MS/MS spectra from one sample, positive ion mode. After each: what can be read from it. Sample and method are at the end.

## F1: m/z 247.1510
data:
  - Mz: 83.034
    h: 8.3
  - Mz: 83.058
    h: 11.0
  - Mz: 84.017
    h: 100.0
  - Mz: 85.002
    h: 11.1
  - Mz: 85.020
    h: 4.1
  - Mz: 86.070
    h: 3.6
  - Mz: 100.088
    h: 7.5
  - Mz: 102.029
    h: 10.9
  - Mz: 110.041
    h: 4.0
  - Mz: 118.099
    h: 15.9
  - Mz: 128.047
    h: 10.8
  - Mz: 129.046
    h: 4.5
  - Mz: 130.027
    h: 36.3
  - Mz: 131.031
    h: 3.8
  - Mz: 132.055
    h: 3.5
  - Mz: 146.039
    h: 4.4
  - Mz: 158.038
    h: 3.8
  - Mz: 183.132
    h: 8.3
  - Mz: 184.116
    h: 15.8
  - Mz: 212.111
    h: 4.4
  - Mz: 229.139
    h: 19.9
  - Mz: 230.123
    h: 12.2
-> Neutral losses: NH3 to 230.123, H2O to 229.139. No formula scored well. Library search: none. RT = 51 s

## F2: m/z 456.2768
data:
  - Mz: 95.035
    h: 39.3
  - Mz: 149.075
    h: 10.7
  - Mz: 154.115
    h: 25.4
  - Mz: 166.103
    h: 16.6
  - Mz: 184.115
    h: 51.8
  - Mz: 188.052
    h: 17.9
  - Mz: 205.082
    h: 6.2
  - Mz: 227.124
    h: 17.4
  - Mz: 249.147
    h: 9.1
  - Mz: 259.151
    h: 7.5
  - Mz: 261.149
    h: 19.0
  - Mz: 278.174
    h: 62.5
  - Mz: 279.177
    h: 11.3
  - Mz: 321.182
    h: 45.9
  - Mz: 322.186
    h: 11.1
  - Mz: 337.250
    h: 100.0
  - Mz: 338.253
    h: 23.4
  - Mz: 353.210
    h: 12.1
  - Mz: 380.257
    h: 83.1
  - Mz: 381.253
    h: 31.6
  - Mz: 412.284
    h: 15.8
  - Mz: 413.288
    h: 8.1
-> Neutral losses: CO2 to 412.284. Low-mass fragments fit 95.035 C3H3N4+. No formula scored well. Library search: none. RT = 52 s

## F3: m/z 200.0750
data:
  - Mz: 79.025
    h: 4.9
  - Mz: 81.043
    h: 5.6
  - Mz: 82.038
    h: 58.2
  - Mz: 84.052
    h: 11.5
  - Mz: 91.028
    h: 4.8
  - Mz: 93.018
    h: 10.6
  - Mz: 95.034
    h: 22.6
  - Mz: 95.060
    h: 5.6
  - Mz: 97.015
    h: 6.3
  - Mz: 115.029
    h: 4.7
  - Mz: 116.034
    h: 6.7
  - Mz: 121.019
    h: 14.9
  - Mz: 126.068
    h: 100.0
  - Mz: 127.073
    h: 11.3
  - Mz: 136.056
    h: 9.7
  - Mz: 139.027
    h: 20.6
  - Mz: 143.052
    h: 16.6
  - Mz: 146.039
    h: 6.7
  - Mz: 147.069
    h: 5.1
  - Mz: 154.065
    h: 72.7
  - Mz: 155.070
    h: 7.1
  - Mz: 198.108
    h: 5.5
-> No formula scored well. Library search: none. RT = 62 s

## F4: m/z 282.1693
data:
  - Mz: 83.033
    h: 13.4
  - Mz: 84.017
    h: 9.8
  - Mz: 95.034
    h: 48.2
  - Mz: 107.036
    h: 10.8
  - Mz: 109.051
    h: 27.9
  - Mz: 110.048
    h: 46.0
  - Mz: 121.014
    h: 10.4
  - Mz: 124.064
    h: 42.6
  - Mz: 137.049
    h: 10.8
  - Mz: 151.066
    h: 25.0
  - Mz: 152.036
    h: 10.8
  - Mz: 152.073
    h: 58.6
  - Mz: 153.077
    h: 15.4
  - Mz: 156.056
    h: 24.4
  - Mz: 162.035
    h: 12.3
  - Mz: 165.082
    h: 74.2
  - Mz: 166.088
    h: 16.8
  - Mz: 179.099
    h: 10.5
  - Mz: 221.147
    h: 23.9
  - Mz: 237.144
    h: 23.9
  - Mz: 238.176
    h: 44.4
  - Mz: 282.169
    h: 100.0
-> No formula scored well. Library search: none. RT = 89 s

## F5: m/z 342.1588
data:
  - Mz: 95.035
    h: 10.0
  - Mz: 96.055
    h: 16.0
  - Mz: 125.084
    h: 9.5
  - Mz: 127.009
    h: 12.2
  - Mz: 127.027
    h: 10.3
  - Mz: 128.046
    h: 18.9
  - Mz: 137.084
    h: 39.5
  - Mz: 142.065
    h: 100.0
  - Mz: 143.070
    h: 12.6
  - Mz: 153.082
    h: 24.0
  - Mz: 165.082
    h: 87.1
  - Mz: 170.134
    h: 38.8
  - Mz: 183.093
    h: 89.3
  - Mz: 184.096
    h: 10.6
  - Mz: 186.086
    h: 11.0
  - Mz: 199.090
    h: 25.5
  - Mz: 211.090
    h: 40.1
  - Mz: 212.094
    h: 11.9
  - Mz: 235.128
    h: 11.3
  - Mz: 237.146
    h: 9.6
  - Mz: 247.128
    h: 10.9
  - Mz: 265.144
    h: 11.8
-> Low-mass fragments fit 142.065 C10H8N+, 96.055 C4H6N3+, 95.035 C3H3N4+. No formula scored well. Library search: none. RT = 147 s

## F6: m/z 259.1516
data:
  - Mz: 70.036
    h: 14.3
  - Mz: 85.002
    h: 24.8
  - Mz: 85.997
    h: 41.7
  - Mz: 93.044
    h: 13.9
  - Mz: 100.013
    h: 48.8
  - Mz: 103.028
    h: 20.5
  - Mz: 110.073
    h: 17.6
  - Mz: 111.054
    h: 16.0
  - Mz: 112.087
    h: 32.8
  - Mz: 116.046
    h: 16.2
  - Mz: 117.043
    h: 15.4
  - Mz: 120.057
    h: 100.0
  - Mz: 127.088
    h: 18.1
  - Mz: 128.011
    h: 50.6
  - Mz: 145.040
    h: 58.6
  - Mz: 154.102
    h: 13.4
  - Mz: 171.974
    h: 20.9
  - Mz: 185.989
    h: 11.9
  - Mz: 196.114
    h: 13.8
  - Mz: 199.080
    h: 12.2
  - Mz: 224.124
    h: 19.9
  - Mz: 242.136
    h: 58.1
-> Low-mass fragments fit 93.044 C5H5N2+. No formula scored well. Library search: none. RT = 148 s

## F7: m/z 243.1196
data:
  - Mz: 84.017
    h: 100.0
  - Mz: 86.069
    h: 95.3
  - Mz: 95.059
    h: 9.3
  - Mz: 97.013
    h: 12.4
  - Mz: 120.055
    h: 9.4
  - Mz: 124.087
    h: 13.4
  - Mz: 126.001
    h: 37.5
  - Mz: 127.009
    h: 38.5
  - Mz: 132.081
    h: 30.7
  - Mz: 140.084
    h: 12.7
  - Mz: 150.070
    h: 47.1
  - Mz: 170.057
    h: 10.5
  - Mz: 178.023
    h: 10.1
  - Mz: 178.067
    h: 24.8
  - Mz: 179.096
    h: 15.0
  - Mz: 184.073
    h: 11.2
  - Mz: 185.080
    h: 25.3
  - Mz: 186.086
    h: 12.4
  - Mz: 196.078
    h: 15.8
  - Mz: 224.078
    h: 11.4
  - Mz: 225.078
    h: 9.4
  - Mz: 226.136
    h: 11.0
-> Low-mass fragments fit 132.081 C9H10N+, 120.055 C6H6N3+. No formula scored well. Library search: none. RT = 148 s

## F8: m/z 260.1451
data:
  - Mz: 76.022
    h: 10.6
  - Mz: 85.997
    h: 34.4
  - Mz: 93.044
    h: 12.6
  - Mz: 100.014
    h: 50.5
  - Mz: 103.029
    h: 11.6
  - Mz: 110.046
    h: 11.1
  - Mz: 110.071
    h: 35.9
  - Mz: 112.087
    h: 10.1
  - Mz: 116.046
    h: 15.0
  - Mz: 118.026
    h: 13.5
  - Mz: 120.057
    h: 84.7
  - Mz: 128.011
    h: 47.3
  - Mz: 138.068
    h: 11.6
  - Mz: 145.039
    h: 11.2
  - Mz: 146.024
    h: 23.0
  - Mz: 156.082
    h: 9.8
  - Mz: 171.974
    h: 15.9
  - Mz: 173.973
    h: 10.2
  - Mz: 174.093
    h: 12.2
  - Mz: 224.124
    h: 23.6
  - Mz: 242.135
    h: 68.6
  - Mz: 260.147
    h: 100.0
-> Neutral losses: 2 H2O to 224.124. No formula scored well. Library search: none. RT = 152 s

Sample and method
Organism or sample type: Lycoperdon nigrescens
Acquired on: impact HD
Study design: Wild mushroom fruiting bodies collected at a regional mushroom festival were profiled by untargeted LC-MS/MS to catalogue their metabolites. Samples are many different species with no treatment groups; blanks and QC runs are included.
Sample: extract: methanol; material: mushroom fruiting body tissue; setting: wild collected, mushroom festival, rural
Dataset: Mount Pisgah Mushrooms 2019 Samples
